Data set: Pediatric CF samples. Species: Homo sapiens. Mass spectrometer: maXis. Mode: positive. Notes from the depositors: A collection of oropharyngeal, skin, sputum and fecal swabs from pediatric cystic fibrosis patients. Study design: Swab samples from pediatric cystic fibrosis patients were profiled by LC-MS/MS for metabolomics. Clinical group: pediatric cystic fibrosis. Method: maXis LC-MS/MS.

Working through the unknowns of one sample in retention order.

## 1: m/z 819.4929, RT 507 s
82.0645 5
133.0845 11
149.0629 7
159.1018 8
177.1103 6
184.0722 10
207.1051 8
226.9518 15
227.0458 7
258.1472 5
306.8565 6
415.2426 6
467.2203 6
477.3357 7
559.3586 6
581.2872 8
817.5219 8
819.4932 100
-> Small ions: 159.1018 C8H15O3+, 82.0645 C5H8N+.

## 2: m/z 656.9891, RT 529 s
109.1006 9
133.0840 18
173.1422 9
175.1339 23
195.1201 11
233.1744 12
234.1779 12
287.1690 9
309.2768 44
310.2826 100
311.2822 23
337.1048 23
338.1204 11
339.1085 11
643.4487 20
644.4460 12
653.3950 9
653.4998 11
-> Small ions: 109.1006 C8H13+.

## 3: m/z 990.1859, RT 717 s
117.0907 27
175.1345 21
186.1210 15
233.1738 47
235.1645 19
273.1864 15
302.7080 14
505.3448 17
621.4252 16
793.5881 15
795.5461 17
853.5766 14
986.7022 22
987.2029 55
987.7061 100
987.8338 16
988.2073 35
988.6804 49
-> Small ions: 117.0907 C6H13O2+.

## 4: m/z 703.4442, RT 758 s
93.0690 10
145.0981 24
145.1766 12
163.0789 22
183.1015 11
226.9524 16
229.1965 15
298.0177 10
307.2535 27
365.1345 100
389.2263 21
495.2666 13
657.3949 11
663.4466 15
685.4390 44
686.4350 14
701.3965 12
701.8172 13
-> Small ions: 93.0690 C7H9+.

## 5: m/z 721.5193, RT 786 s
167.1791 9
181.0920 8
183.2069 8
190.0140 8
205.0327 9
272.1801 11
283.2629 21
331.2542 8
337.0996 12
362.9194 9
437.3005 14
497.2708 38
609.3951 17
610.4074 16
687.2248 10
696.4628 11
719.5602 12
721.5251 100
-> Small ions: 167.1791 C12H23+.
